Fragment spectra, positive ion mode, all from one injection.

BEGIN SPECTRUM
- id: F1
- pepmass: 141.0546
57.9350;12%
67.0542;48% "C5H7+ loss of C2H2O3"
71.0491;92% "C4H7O+ loss of C3H2O2"
79.0541;8% "C6H7+ loss of CH2O3"
81.0333;12% "C5H5O+ loss of C2H4O2"
81.0699;10%
95.0491;70% "C6H7O+ loss of CH2O2"
95.0854;24%
97.0648;7% "C6H9O+ loss of CO2"
113.0596;86% "C6H9O2+ loss of CO"
116.9718;100%
117.9699;17%
117.9799;24%
141.0547;34% "C7H9O3+ precursor"
END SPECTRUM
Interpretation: Composition C7H9O3+; not identified further. RT = 247 s

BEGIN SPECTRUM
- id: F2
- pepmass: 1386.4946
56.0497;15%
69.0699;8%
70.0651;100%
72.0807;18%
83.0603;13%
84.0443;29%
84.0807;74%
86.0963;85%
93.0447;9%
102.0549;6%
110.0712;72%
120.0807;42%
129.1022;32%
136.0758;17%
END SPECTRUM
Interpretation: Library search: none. No formula scored well. Small ions: 136.0758 C8H10NO+, 129.1022 C6H13N2O+, 120.0807 C8H10N+, 110.0712 C5H8N3+, 102.0549 C4H8NO2+, 93.0447 C5H5N2+, 86.0963 C5H12N+, 84.0807 C5H10N+, 84.0443 C4H6NO+, 83.0603 C4H7N2+, 72.0807 C4H10N+, 70.0651 C4H8N+, 69.0699 C5H9+, 56.0497 C3H6N+. RT = 282 s

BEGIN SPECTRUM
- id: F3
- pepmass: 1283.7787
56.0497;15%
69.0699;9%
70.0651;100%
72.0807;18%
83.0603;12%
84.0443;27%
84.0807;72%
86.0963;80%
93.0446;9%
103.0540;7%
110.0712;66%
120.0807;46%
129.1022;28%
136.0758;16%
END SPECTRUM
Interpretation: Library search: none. No formula scored well. Small ions: 136.0758 C8H10NO+, 129.1022 C6H13N2O+, 120.0807 C8H10N+, 110.0712 C5H8N3+, 103.0540 C8H7+, 93.0446 C5H5N2+, 86.0963 C5H12N+, 84.0807 C5H10N+, 84.0443 C4H6NO+, 83.0603 C4H7N2+, 72.0807 C4H10N+, 70.0651 C4H8N+, 69.0699 C5H9+, 56.0497 C3H6N+. RT = 282 s

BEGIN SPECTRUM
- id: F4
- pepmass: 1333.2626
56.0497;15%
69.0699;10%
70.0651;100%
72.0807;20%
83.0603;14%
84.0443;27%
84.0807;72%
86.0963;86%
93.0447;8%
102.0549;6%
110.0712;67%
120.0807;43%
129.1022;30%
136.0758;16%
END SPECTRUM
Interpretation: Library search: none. No formula scored well. Small ions: 136.0758 C8H10NO+, 129.1022 C6H13N2O+, 120.0807 C8H10N+, 110.0712 C5H8N3+, 102.0549 C4H8NO2+, 93.0447 C5H5N2+, 86.0963 C5H12N+, 84.0807 C5H10N+, 84.0443 C4H6NO+, 83.0603 C4H7N2+, 72.0807 C4H10N+, 70.0651 C4H8N+, 69.0699 C5H9+, 56.0497 C3H6N+. RT = 282 s

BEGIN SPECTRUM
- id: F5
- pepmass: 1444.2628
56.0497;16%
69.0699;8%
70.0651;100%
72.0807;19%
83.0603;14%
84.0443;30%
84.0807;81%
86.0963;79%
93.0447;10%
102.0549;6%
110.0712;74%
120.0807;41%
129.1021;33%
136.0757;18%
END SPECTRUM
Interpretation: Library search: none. No formula scored well. Small ions: 136.0757 C8H10NO+, 129.1021 C6H13N2O+, 120.0807 C8H10N+, 110.0712 C5H8N3+, 102.0549 C4H8NO2+, 93.0447 C5H5N2+, 86.0963 C5H12N+, 84.0807 C5H10N+, 84.0443 C4H6NO+, 83.0603 C4H7N2+, 72.0807 C4H10N+, 70.0651 C4H8N+, 69.0699 C5H9+, 56.0497 C3H6N+. RT = 280 s

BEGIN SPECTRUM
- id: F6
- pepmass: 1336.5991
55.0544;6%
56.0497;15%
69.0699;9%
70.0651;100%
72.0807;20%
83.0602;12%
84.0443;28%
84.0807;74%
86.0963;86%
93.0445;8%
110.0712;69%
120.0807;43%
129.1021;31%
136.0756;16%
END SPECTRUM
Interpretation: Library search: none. No formula scored well. Small ions: 136.0756 C8H10NO+, 129.1021 C6H13N2O+, 120.0807 C8H10N+, 110.0712 C5H8N3+, 93.0445 C5H5N2+, 86.0963 C5H12N+, 84.0807 C5H10N+, 84.0443 C4H6NO+, 83.0602 C4H7N2+, 72.0807 C4H10N+, 70.0651 C4H8N+, 69.0699 C5H9+, 56.0497 C3H6N+, 55.0544 C4H7+. RT = 281 s

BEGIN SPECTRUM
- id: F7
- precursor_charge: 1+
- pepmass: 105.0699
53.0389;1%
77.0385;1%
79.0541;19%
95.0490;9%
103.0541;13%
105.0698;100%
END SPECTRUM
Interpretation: Composition C8H9+; not identified further. RT = 224 s

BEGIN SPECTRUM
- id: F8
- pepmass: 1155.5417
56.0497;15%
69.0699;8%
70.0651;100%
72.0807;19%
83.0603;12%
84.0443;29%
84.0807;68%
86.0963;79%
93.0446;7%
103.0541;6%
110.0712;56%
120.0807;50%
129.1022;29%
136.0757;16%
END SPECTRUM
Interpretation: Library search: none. No formula scored well. Small ions: 136.0757 C8H10NO+, 129.1022 C6H13N2O+, 120.0807 C8H10N+, 110.0712 C5H8N3+, 103.0541 C8H7+, 93.0446 C5H5N2+, 86.0963 C5H12N+, 84.0807 C5H10N+, 84.0443 C4H6NO+, 83.0603 C4H7N2+, 72.0807 C4H10N+, 70.0651 C4H8N+, 69.0699 C5H9+, 56.0497 C3H6N+. RT = 281 s

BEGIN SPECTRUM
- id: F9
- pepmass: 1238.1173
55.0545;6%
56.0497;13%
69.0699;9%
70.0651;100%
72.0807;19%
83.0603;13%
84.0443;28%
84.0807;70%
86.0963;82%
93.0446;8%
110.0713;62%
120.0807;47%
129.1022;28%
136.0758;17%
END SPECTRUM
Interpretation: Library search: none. No formula scored well. Small ions: 136.0758 C8H10NO+, 129.1022 C6H13N2O+, 120.0807 C8H10N+, 110.0713 C5H8N3+, 93.0446 C5H5N2+, 86.0963 C5H12N+, 84.0807 C5H10N+, 84.0443 C4H6NO+, 83.0603 C4H7N2+, 72.0807 C4H10N+, 70.0651 C4H8N+, 69.0699 C5H9+, 56.0497 C3H6N+, 55.0545 C4H7+. RT = 279 s

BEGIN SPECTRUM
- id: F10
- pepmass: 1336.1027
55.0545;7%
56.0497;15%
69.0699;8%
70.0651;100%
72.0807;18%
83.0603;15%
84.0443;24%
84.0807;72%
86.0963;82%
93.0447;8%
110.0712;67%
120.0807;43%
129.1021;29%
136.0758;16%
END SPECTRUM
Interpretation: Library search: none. No formula scored well. Small ions: 136.0758 C8H10NO+, 129.1021 C6H13N2O+, 120.0807 C8H10N+, 110.0712 C5H8N3+, 93.0447 C5H5N2+, 86.0963 C5H12N+, 84.0807 C5H10N+, 84.0443 C4H6NO+, 83.0603 C4H7N2+, 72.0807 C4H10N+, 70.0651 C4H8N+, 69.0699 C5H9+, 56.0497 C3H6N+, 55.0545 C4H7+. RT = 280 s

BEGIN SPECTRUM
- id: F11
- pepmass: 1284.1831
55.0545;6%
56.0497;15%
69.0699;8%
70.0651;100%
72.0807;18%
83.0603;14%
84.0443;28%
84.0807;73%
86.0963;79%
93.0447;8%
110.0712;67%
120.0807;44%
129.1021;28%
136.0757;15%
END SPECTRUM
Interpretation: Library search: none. No formula scored well. Small ions: 136.0757 C8H10NO+, 129.1021 C6H13N2O+, 120.0807 C8H10N+, 110.0712 C5H8N3+, 93.0447 C5H5N2+, 86.0963 C5H12N+, 84.0807 C5H10N+, 84.0443 C4H6NO+, 83.0603 C4H7N2+, 72.0807 C4H10N+, 70.0651 C4H8N+, 69.0699 C5H9+, 56.0497 C3H6N+, 55.0545 C4H7+. RT = 281 s

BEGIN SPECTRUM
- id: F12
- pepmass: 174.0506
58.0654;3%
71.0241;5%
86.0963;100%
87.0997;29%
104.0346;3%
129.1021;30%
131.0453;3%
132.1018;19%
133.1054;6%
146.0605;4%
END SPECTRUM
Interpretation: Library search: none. No formula scored well. RT = 69 s

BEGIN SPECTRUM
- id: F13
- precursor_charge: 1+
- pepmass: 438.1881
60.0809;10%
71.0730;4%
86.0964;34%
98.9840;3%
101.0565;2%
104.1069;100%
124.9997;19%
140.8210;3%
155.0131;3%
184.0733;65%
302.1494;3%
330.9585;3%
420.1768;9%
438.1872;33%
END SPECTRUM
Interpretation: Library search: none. Formula candidates: C23H29NNaO6+ 0.72. Top candidate: [M+Na]+ of C23H29NO6. Under C23H29NNaO6+: fragments: 420.1768 C23H27NNaO5+, 184.0733 C10H11NNaO+, 104.1069 C5H14NO+, 86.0964 C5H12N+, 60.0809 C3H10N+. RT = 202 s

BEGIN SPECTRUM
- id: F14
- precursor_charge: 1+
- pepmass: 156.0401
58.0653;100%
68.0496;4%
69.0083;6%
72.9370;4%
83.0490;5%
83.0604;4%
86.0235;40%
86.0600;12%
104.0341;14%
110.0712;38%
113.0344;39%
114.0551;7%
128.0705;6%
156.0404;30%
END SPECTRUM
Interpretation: Composition C5H6N3O3+; not identified further. May be an in-source fragment. Much of the strong signal is not assigned to this ion. RT = 64 s

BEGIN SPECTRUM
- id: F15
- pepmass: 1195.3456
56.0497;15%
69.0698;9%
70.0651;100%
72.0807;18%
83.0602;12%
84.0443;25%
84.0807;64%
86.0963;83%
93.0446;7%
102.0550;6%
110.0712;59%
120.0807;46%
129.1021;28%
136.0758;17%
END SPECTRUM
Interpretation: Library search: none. No formula scored well. Small ions: 136.0758 C8H10NO+, 129.1021 C6H13N2O+, 120.0807 C8H10N+, 110.0712 C5H8N3+, 102.0550 C4H8NO2+, 93.0446 C5H5N2+, 86.0963 C5H12N+, 84.0807 C5H10N+, 84.0443 C4H6NO+, 83.0602 C4H7N2+, 72.0807 C4H10N+, 70.0651 C4H8N+, 69.0698 C5H9+, 56.0497 C3H6N+. RT = 282 s

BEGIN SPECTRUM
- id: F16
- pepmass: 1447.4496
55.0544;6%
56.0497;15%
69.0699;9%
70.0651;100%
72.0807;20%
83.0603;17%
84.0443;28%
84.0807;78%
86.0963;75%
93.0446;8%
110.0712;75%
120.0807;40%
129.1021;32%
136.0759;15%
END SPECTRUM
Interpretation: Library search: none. No formula scored well. Small ions: 136.0759 C8H10NO+, 129.1021 C6H13N2O+, 120.0807 C8H10N+, 110.0712 C5H8N3+, 93.0446 C5H5N2+, 86.0963 C5H12N+, 84.0807 C5H10N+, 84.0443 C4H6NO+, 83.0603 C4H7N2+, 72.0807 C4H10N+, 70.0651 C4H8N+, 69.0699 C5H9+, 56.0497 C3H6N+, 55.0544 C4H7+. RT = 282 s

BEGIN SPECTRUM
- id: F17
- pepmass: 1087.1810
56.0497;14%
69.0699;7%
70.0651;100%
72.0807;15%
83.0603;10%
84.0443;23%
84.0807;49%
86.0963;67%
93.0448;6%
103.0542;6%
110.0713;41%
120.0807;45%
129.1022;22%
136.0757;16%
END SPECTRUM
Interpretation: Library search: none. No formula scored well. Small ions: 136.0757 C8H10NO+, 129.1022 C6H13N2O+, 120.0807 C8H10N+, 110.0713 C5H8N3+, 103.0542 C8H7+, 93.0448 C5H5N2+, 86.0963 C5H12N+, 84.0807 C5H10N+, 84.0443 C4H6NO+, 83.0603 C4H7N2+, 72.0807 C4H10N+, 70.0651 C4H8N+, 69.0699 C5H9+, 56.0497 C3H6N+. RT = 280 s

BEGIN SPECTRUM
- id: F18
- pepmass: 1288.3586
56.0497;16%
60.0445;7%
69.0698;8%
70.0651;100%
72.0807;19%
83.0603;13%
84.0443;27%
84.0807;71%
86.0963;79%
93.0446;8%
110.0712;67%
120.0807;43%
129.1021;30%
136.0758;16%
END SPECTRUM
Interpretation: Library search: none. No formula scored well. Small ions: 136.0758 C8H10NO+, 129.1021 C6H13N2O+, 120.0807 C8H10N+, 110.0712 C5H8N3+, 93.0446 C5H5N2+, 86.0963 C5H12N+, 84.0807 C5H10N+, 84.0443 C4H6NO+, 83.0603 C4H7N2+, 72.0807 C4H10N+, 70.0651 C4H8N+, 69.0698 C5H9+, 60.0445 C2H6NO+, 56.0497 C3H6N+. RT = 279 s

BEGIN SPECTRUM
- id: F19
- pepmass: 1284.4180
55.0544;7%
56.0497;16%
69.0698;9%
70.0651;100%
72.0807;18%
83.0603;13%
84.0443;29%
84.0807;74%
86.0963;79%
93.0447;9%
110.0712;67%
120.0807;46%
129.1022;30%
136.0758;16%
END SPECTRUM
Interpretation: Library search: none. No formula scored well. Small ions: 136.0758 C8H10NO+, 129.1022 C6H13N2O+, 120.0807 C8H10N+, 110.0712 C5H8N3+, 93.0447 C5H5N2+, 86.0963 C5H12N+, 84.0807 C5H10N+, 84.0443 C4H6NO+, 83.0603 C4H7N2+, 72.0807 C4H10N+, 70.0651 C4H8N+, 69.0698 C5H9+, 56.0497 C3H6N+, 55.0544 C4H7+. RT = 282 s

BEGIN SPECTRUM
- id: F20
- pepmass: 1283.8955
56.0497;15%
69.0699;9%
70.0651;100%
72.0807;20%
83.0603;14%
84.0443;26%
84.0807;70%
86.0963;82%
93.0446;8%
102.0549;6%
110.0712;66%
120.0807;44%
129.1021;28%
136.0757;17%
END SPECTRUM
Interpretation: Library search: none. No formula scored well. Small ions: 136.0757 C8H10NO+, 129.1021 C6H13N2O+, 120.0807 C8H10N+, 110.0712 C5H8N3+, 102.0549 C4H8NO2+, 93.0446 C5H5N2+, 86.0963 C5H12N+, 84.0807 C5H10N+, 84.0443 C4H6NO+, 83.0603 C4H7N2+, 72.0807 C4H10N+, 70.0651 C4H8N+, 69.0699 C5H9+, 56.0497 C3H6N+. RT = 280 s

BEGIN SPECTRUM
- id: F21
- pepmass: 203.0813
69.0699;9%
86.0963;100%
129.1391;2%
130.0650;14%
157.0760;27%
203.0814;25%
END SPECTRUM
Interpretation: Composition C11H11N2O2+; not identified further. This scan alone may not settle the call. Much of the strong signal is not assigned to this ion. RT = 69 s

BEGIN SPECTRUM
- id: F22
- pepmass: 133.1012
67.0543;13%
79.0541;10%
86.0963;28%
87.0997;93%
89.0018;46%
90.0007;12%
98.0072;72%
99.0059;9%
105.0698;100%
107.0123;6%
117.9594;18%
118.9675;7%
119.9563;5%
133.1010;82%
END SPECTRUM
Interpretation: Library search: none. No formula scored well. Precursor loses C2H4 to 105.0698. Small ions: 105.0698 C8H9+, 79.0541 C6H7+, 67.0543 C5H7+. RT = 278 s

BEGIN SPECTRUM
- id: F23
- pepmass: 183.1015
56.9424;21%
72.9370;21%
93.0698;29% "C7H9+ loss of C3H6O3"
95.0853;25% "C7H11+ loss of C3H4O3"
113.9637;100%
118.9673;41%
119.0855;79% "C9H11+ loss of CH2O2 + H2O"
123.0802;21% "C8H11O+ loss of C2H4O2"
125.0598;29% "C7H9O2+ loss of C3H6O"
131.9741;70%
137.0960;57% "C9H13O+ loss of CH2O2"
147.0805;45% "C10H11O+ loss of 2 H2O"
159.9690;23%
165.0909;20% "C10H13O2+ loss of H2O"
END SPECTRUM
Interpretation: Likely formula C10H14O3 ([M+H]+, ion C10H15O3+). RT = 252 s

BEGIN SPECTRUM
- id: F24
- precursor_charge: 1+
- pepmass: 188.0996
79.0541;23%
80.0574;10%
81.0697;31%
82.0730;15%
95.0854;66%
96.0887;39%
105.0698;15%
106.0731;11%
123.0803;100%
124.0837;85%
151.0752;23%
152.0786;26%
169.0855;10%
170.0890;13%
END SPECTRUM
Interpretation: Likely formula C9H14O4 ([M+H]+, ion C9H15O4+). What was isolated is the M+1 isotope of that ion. RT = 225 s

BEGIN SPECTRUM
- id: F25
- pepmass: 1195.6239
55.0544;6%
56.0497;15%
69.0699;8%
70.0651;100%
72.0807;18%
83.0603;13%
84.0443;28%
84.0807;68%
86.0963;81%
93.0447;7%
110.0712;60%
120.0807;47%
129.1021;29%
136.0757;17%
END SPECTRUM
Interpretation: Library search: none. No formula scored well. Small ions: 136.0757 C8H10NO+, 129.1021 C6H13N2O+, 120.0807 C8H10N+, 110.0712 C5H8N3+, 93.0447 C5H5N2+, 86.0963 C5H12N+, 84.0807 C5H10N+, 84.0443 C4H6NO+, 83.0603 C4H7N2+, 72.0807 C4H10N+, 70.0651 C4H8N+, 69.0699 C5H9+, 56.0497 C3H6N+, 55.0544 C4H7+. RT = 280 s

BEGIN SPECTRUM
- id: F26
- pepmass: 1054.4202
55.0545;7% "C4H7+"
56.0498;15% "C3H6N+"
70.0651;100% "C4H8N+"
72.0807;15% "C4H10N+"
84.0443;27% "C4H6NO+"
84.0807;56% "C5H10N+"
86.0963;72% "C5H12N+"
91.0541;9% "C7H7+"
93.0446;7% "C5H5N2+"
103.0541;7% "C8H7+"
110.0713;45% "C5H8N3+"
120.0807;43% "C8H10N+"
129.1020;26% "C6H13N2O+"
136.0756;19% "C8H10NO+"
END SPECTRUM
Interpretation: Tentative composition C46H64N13O12S2+. Likely class: Carboxylic acids and derivatives. RT = 279 s

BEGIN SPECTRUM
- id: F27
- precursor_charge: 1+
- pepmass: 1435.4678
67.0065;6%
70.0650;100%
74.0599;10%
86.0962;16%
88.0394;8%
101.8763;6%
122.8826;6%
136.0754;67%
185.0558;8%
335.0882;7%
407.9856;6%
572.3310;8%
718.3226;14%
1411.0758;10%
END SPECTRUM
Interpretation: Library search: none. No formula scored well. Small ions: 136.0754 C8H10NO+, 88.0394 C3H6NO2+, 86.0962 C5H12N+, 74.0599 C3H8NO+, 70.0650 C4H8N+. RT = 247 s

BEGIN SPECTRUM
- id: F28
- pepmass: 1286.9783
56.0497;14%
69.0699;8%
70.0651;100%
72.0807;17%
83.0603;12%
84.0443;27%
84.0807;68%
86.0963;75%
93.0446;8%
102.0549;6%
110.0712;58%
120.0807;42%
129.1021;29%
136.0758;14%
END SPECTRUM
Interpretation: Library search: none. No formula scored well. Small ions: 136.0758 C8H10NO+, 129.1021 C6H13N2O+, 120.0807 C8H10N+, 110.0712 C5H8N3+, 102.0549 C4H8NO2+, 93.0446 C5H5N2+, 86.0963 C5H12N+, 84.0807 C5H10N+, 84.0443 C4H6NO+, 83.0603 C4H7N2+, 72.0807 C4H10N+, 70.0651 C4H8N+, 69.0699 C5H9+, 56.0497 C3H6N+. RT = 280 s

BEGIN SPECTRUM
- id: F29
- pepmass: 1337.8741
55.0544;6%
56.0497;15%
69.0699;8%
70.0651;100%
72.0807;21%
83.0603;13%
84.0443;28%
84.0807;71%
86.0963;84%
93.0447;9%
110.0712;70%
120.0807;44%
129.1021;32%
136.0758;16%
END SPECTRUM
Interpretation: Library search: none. No formula scored well. Small ions: 136.0758 C8H10NO+, 129.1021 C6H13N2O+, 120.0807 C8H10N+, 110.0712 C5H8N3+, 93.0447 C5H5N2+, 86.0963 C5H12N+, 84.0807 C5H10N+, 84.0443 C4H6NO+, 83.0603 C4H7N2+, 72.0807 C4H10N+, 70.0651 C4H8N+, 69.0699 C5H9+, 56.0497 C3H6N+, 55.0544 C4H7+. RT = 279 s

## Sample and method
Species: Mus musculus
MS platform: Q Exactive
Extract: 70% methanol
Material: blood serum
Data set: BAAT knockout mouse metabolome
Tags: Mouse, bile acid, BAAT
